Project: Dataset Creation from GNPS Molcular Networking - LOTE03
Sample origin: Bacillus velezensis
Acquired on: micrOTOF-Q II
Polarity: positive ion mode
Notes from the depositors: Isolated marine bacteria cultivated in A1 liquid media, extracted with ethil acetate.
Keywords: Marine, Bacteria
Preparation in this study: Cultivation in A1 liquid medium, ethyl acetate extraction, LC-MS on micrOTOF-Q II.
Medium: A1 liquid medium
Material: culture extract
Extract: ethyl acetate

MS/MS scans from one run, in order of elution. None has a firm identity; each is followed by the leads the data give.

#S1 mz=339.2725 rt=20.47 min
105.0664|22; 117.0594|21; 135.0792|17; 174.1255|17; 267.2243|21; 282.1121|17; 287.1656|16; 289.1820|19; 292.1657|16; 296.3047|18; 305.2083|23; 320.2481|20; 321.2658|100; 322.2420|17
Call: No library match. Formula: undetermined.

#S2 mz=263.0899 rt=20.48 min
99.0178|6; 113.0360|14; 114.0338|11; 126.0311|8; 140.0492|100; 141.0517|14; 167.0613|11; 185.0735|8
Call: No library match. Formula candidates: C10H11N6O3+ 0.19. Fragments with one fitting formula: 99.0178 C3H3N2O2+.

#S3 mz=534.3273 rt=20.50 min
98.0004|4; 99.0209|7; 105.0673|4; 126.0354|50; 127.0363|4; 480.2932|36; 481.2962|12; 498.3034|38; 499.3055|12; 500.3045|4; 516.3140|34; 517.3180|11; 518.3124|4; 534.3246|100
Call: Ion formula probably C30H48NO5S+.
Candidates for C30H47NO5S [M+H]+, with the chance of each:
Cc1ncsc1CCOC(=O)CCC(C)C1CCC2C3C(O)CC4CC(O)CCC4(C)C3CC(O)C12C (in silico), p=0.15
none of these, p=0.85

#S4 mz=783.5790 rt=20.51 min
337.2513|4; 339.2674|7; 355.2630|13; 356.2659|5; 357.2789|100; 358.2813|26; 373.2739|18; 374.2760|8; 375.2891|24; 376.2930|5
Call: Fragment formulas: 375.2891 C24H39O3+, 373.2739 C24H37O3+, 357.2789 C24H37O2+, 355.2630 C24H35O2+, 339.2674 C24H35O+, 337.2513 C24H33O+. [M+H]+ of C48H78O8; a weak lead is CC(CCC(=O)O)C1CCC2C3C(O)CC4CC(OC(=O)CCC(C)C5CCC6C7C(O)CC8CC(O)CCC8(C)C7CC(O)C56C)CCC4(C)C3CCC12C or something close to it.
Candidates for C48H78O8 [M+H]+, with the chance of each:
CC(CCC(=O)O)C1CCC2C3C(O)CC4CC(OC(=O)CCC(C)C5CCC6C7C(O)CC8CC(O)CCC8(C)C7CC(O)C56C)CCC4(C)C3CCC12C, p=0.33
CC(CCC(=O)OC1CCC2(C)C(C1)CC(O)C1C2CC(O)C2(C)C(C(C)CCC(=O)O)CCC12)C1CCC2C3CCC4CC(O)CCC4(C)C3CC(O)C12C, p=0.10
CC(CCC(=O)OC1CCC2(C)C(C1)CC(O)C1C2CC(O)C2(C)C(C(C)CCC(=O)O)CCC12)C1CCC2C3C(O)CC4CC(O)CCC4(C)C3CCC12C, p=0.07
none of these, p=0.50

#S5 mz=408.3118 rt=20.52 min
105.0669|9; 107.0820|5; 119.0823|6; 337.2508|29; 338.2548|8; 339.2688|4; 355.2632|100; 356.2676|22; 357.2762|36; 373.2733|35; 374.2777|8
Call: [M+NH4]+ of C24H38O4; a weak lead is 7alpha-hydroxy-3-oxo-5beta-cholan-24-oate, CC(CCC(=O)O)C1CCC2C3C(O)CC4CC(=O)CCC4(C)C3CCC12C or something close to it. This scan alone may not settle the call.
Candidates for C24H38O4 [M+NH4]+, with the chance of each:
Apocholic acid, CC(CCC(=O)O)C1CCC2=C3CCC4CC(O)CCC4(C)C3CC(O)C21C, p=0.30
7alpha-hydroxy-3-oxo-5beta-cholan-24-oate, CC(CCC(=O)O)C1CCC2C3C(O)CC4CC(=O)CCC4(C)C3CCC12C, p=0.10
none of these, p=0.60

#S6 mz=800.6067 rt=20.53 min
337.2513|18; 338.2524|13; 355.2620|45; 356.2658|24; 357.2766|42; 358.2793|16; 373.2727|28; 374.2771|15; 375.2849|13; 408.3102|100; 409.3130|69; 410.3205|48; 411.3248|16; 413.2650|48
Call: Fragment formulas: 409.3130 C28H41O2+, 408.3102 C24H42NO4+. Ion formula probably C48H82NO8+.

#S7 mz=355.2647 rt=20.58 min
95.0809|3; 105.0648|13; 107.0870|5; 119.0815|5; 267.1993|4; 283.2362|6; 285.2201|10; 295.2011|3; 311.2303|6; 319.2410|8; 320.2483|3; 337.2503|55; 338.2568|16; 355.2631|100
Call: Ion formula probably C24H35O2+. This ion alone may not settle the call.

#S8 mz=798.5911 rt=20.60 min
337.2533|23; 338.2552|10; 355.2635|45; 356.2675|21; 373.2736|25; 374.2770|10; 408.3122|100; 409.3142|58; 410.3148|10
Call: [2M+NH4]+ of C24H38O4; a weak lead is 7alpha-hydroxy-3-oxo-5beta-cholan-24-oate, CC(CCC(=O)O)C1CCC2C3C(O)CC4CC(=O)CCC4(C)C3CCC12C or something close to it. This ion alone may not settle the call.

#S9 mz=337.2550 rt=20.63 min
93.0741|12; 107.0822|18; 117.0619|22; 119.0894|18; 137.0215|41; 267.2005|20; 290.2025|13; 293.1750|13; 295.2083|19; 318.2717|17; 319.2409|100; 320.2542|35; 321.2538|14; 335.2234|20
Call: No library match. Formula: undetermined. Losses from the precursor: C3H6 to 295.2083.

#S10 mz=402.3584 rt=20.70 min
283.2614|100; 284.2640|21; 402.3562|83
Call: [M]+ of C23H48NO4; probably 2-hexadecanoyloxyethyl-bis(2-hydroxyethyl)-methylazanium, CCCCCCCCCCCCCCCC(=O)OCC[N+](C)(CCO)CCO or a near isomer.
Candidates, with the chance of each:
2-hexadecanoyloxyethyl-bis(2-hydroxyethyl)-methylazanium, CCCCCCCCCCCCCCCC(=O)OCC[N+](C)(CCO)CCO as [M]+, p=0.70
2-[2-[2-(methylamino)ethoxy]ethoxy]ethyl hexadecanoate, CCCCCCCCCCCCCCCC(=O)OCCOCCOCCNC as [M+H]+, p=0.03
none of these, p=0.27

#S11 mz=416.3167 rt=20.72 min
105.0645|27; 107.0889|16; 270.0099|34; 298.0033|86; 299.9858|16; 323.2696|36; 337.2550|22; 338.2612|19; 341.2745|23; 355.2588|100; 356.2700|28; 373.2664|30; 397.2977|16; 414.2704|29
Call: Ion formula probably C26H42NO3+. Some main peaks are unassigned, so the spectrum may be mixed.

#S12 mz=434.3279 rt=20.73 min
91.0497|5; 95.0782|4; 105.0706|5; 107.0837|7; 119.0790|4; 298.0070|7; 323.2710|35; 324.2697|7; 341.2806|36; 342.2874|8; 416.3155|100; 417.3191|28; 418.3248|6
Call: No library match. Formula: undetermined. Losses from the precursor: H2O to 416.3155. Fragments with one fitting formula: 105.0706 C8H9+.

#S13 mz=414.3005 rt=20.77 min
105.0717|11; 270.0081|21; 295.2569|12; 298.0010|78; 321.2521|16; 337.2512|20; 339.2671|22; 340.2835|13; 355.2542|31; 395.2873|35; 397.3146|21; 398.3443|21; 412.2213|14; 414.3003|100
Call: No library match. Formula: undetermined. Losses from the precursor: C2H5NO2 to 339.2671.

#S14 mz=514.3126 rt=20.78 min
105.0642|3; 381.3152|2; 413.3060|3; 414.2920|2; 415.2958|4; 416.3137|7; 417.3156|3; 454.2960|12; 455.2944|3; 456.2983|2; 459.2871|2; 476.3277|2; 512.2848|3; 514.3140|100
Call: Ion C28H45NNaO6+, likely [M+Na]+ of C28H45NO6; structure open. This ion alone may not settle the call.

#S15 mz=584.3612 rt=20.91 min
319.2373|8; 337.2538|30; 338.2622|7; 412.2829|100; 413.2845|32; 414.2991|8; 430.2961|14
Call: Ion formula probably C34H50NO7+.
